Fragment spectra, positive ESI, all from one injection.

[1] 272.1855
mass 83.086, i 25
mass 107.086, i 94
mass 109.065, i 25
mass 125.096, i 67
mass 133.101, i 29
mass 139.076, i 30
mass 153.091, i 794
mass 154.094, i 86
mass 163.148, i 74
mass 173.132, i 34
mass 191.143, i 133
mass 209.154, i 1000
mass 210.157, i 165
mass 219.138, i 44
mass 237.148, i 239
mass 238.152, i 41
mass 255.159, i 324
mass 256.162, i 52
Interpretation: By mass alone: 125.096 C8H13O+, 107.086 C8H11+. Retention time: 6.8 min.

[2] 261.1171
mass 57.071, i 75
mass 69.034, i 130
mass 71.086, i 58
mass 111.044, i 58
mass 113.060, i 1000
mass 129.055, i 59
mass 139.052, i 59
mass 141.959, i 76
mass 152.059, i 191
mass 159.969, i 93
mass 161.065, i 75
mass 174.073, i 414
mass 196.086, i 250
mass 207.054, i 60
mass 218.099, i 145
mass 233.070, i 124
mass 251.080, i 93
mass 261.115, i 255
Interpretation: By mass alone: 129.055 C6H9O3+, 113.060 C6H9O2+, 111.044 C6H7O2+, 71.086 C5H11+, 69.034 C4H5O+, 57.071 C4H9+. Retention time: 6.8 min.

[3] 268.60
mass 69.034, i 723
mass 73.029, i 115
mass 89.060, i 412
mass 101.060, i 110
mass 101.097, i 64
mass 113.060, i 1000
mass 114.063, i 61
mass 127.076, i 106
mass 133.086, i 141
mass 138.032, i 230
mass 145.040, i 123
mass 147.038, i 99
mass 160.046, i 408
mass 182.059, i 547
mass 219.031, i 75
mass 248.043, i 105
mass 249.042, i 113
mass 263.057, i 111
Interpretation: Not annotated. Retention time: 6.8 min.

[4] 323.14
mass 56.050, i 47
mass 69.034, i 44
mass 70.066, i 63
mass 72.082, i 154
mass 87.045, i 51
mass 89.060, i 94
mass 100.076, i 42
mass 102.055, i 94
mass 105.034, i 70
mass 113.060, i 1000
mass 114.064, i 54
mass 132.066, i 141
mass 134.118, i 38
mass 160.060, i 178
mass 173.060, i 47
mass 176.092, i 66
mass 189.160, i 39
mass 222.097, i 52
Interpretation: By mass alone: 132.066 C5H10NO3+, 113.060 C6H9O2+, 102.055 C4H8NO2+, 89.060 C4H9O2+, 87.045 C4H7O2+, 72.082 C4H10N+, 70.066 C4H8N+. Retention time: 6.9 min.

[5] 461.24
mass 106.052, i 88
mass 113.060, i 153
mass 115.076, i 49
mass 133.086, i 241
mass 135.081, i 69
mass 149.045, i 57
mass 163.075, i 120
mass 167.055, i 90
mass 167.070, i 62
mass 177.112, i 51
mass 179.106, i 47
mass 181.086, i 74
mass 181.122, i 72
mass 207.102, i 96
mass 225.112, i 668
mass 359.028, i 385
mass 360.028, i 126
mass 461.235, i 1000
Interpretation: Reads as aluminium adduct ion (AlC18H39N2O8Na+). Retention time: 6.9 min.

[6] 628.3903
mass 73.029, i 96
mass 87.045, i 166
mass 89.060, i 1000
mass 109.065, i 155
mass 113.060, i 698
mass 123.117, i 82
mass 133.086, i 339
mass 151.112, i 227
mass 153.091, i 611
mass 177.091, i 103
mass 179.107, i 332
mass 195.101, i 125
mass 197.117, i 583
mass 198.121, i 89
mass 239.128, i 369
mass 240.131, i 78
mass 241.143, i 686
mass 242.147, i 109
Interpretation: By mass alone: 123.117 C9H15+, 113.060 C6H9O2+, 109.065 C7H9O+, 89.060 C4H9O2+, 87.045 C4H7O2+, 73.029 C3H5O2+. Possible markers: 89.060 (polyethylene glycol unit). Retention time: 6.9 min.

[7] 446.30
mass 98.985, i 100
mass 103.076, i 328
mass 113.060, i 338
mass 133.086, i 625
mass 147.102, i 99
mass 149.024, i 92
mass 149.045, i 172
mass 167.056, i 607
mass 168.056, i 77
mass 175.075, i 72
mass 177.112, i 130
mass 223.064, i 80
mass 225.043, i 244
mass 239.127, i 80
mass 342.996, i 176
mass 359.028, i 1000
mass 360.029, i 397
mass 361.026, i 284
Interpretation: Reads as siloxane background ion. Retention time: 6.9 min.

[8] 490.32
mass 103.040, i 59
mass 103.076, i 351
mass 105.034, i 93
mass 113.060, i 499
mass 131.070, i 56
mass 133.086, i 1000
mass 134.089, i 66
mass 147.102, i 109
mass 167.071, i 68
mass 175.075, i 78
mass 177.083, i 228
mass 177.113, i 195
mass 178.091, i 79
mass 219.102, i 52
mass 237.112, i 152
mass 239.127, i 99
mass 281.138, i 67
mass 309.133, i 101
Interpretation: By mass alone: 113.060 C6H9O2+, 103.076 C5H11O2+, 103.040 C4H7O3+. Retention time: 6.9 min.

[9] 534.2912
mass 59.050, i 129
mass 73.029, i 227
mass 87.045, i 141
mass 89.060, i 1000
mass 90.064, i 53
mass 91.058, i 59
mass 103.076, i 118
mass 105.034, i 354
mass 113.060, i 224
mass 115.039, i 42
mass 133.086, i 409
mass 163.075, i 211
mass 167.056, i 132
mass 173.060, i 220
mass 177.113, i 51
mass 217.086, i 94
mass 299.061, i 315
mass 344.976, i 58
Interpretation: By mass alone: 113.060 C6H9O2+, 103.076 C5H11O2+, 89.060 C4H9O2+, 87.045 C4H7O2+, 73.029 C3H5O2+, 59.050 C3H7O+. Possible markers: 89.060 (polyethylene glycol unit). Retention time: 6.9 min.

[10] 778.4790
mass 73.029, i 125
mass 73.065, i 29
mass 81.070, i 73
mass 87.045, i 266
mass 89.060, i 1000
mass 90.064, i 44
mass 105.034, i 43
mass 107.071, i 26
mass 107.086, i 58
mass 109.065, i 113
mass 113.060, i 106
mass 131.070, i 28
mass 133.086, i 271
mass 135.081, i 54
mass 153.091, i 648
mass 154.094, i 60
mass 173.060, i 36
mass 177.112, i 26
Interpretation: By mass alone: 113.060 C6H9O2+, 109.065 C7H9O+, 107.086 C8H11+, 89.060 C4H9O2+, 87.045 C4H7O2+, 81.070 C6H9+, 73.029 C3H5O2+. Possible markers: 89.060 (polyethylene glycol unit). Retention time: 6.9 min.

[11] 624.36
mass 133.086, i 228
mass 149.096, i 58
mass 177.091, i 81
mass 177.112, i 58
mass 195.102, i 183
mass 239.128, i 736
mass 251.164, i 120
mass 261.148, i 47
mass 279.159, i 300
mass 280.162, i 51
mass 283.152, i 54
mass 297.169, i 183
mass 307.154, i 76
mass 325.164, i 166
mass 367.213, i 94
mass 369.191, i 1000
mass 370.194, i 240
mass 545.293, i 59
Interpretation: Not annotated. Retention time: 6.9 min.

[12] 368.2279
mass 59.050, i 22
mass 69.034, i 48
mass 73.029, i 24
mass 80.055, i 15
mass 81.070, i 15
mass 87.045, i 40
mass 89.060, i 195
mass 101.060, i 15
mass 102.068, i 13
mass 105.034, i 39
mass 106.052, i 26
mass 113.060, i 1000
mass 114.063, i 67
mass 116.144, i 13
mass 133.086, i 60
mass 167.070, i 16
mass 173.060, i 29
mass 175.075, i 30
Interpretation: By mass alone: 113.060 C6H9O2+, 89.060 C4H9O2+. Possible markers: 89.060 (polyethylene glycol unit). Retention time: 6.9 min.

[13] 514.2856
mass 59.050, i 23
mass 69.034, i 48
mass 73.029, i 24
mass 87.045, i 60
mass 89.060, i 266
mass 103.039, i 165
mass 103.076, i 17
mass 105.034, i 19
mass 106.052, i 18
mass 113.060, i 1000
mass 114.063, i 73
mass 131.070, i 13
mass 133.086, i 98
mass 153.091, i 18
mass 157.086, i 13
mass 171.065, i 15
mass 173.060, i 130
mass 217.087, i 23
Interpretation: By mass alone: 113.060 C6H9O2+, 103.039 C4H7O3+, 89.060 C4H9O2+, 87.045 C4H7O2+. Possible markers: 89.060 (polyethylene glycol unit). Retention time: 6.9 min.

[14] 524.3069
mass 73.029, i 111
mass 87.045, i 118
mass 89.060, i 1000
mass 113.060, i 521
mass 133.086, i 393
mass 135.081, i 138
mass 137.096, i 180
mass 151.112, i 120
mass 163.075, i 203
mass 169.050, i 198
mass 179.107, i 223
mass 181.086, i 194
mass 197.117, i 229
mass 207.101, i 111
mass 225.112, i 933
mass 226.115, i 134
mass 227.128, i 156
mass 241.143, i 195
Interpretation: By mass alone: 113.060 C6H9O2+, 89.060 C4H9O2+, 87.045 C4H7O2+, 73.029 C3H5O2+. Possible markers: 89.060 (polyethylene glycol unit). Retention time: 6.9 min.

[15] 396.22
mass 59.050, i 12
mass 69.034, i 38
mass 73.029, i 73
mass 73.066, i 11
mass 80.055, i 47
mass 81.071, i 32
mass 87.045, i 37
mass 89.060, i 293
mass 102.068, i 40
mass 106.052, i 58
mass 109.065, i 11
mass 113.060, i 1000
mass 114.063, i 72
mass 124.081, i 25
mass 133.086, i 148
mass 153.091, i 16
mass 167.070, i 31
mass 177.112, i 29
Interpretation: By mass alone: 113.060 C6H9O2+, 89.060 C4H9O2+, 73.029 C3H5O2+. Possible markers: 89.060 (polyethylene glycol unit). Retention time: 6.9 min.

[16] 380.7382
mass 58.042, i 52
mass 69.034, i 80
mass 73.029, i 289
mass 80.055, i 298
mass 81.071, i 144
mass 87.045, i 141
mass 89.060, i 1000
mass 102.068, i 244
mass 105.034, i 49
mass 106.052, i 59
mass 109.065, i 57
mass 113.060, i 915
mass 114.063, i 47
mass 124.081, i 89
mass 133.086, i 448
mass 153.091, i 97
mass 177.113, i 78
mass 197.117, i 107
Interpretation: By mass alone: 113.060 C6H9O2+, 109.065 C7H9O+, 89.060 C4H9O2+, 87.045 C4H7O2+, 81.071 C6H9+, 73.029 C3H5O2+, 69.034 C4H5O+. Possible markers: 89.060 (polyethylene glycol unit). Retention time: 6.9 min.

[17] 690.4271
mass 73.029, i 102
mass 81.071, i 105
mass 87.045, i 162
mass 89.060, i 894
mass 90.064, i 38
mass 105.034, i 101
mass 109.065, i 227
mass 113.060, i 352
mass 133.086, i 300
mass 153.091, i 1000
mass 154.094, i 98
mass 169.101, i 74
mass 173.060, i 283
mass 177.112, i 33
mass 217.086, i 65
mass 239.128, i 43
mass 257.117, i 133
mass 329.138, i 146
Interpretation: By mass alone: 113.060 C6H9O2+, 109.065 C7H9O+, 89.060 C4H9O2+, 87.045 C4H7O2+, 81.071 C6H9+, 73.029 C3H5O2+. Possible markers: 89.060 (polyethylene glycol unit). Retention time: 6.9 min.

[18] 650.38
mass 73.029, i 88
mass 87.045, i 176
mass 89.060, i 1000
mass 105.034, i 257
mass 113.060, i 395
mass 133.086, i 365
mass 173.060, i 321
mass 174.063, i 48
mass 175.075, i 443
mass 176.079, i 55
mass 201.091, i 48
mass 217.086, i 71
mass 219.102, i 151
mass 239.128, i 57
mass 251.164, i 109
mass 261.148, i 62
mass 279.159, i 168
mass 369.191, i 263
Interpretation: By mass alone: 113.060 C6H9O2+, 89.060 C4H9O2+, 87.045 C4H7O2+, 73.029 C3H5O2+. Possible markers: 89.060 (polyethylene glycol unit). Retention time: 6.9 min.

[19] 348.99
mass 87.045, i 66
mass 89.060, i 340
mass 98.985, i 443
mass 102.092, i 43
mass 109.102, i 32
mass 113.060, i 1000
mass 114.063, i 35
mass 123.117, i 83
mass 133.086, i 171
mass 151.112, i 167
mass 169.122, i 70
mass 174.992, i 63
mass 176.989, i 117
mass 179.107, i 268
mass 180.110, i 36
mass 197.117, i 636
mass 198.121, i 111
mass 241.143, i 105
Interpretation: By mass alone: 123.117 C9H15+, 113.060 C6H9O2+, 89.060 C4H9O2+, 87.045 C4H7O2+. Possible markers: 89.060 (polyethylene glycol unit). Retention time: 6.9 min.

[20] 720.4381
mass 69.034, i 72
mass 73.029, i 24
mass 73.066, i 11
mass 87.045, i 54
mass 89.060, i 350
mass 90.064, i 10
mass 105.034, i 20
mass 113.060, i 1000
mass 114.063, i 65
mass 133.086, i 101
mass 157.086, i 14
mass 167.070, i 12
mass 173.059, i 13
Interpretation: By mass alone: 113.060 C6H9O2+, 89.060 C4H9O2+, 87.045 C4H7O2+, 69.034 C4H5O+. Possible markers: 89.060 (polyethylene glycol unit). Retention time: 7.0 min.

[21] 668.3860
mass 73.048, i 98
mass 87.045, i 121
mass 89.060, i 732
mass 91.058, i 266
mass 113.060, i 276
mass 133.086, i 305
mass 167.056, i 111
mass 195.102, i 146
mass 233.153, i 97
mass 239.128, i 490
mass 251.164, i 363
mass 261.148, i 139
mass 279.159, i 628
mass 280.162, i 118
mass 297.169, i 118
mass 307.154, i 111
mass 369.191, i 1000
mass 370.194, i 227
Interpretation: By mass alone: 113.060 C6H9O2+, 89.060 C4H9O2+, 87.045 C4H7O2+. Possible markers: 89.060 (polyethylene glycol unit). Retention time: 7.0 min.

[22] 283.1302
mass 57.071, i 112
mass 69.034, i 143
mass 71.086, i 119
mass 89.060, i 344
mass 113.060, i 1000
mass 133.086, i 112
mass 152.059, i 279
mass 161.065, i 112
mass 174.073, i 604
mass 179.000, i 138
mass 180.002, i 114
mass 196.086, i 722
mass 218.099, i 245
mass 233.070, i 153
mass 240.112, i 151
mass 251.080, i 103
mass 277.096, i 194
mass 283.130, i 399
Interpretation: By mass alone: 113.060 C6H9O2+, 89.060 C4H9O2+, 71.086 C5H11+, 69.034 C4H5O+, 57.071 C4H9+. Possible markers: 89.060 (polyethylene glycol unit). Retention time: 7.0 min.

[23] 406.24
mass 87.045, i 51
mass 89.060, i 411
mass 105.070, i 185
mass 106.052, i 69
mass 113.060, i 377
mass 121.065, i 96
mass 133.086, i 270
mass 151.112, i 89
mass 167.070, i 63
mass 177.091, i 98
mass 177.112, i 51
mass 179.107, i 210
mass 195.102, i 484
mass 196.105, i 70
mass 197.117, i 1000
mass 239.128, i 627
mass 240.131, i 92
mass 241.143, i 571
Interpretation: By mass alone: 121.065 C8H9O+, 113.060 C6H9O2+, 105.070 C8H9+, 89.060 C4H9O2+, 87.045 C4H7O2+. Possible markers: 89.060 (polyethylene glycol unit). Retention time: 7.0 min.

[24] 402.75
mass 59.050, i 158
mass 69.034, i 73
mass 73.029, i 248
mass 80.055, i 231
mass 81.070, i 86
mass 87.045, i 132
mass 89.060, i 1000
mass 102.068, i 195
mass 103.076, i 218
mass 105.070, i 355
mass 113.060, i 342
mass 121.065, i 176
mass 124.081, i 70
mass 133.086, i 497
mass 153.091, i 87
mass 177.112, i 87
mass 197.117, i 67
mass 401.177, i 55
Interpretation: By mass alone: 121.065 C8H9O+, 113.060 C6H9O2+, 105.070 C8H9+, 103.076 C5H11O2+, 89.060 C4H9O2+, 87.045 C4H7O2+, 81.070 C6H9+, 73.029 C3H5O2+, 69.034 C4H5O+, 59.050 C3H7O+. Possible markers: 89.060 (polyethylene glycol unit). Retention time: 7.0 min.

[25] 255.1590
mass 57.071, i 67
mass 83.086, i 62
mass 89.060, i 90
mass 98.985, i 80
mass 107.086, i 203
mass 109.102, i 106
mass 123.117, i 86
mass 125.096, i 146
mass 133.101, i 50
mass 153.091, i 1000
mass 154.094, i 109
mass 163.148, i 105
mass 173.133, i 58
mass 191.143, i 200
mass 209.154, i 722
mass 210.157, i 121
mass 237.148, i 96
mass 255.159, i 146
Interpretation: By mass alone: 125.096 C8H13O+, 123.117 C9H15+, 109.102 C8H13+, 107.086 C8H11+, 89.060 C4H9O2+, 83.086 C6H11+, 57.071 C4H9+. Retention time: 7.0 min.

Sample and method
Organism: Theonella swinhoei
Instrument: Q Exactive
Preparation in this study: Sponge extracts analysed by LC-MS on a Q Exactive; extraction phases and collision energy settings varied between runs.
Study: Theonella swinhoei (white chemotype)
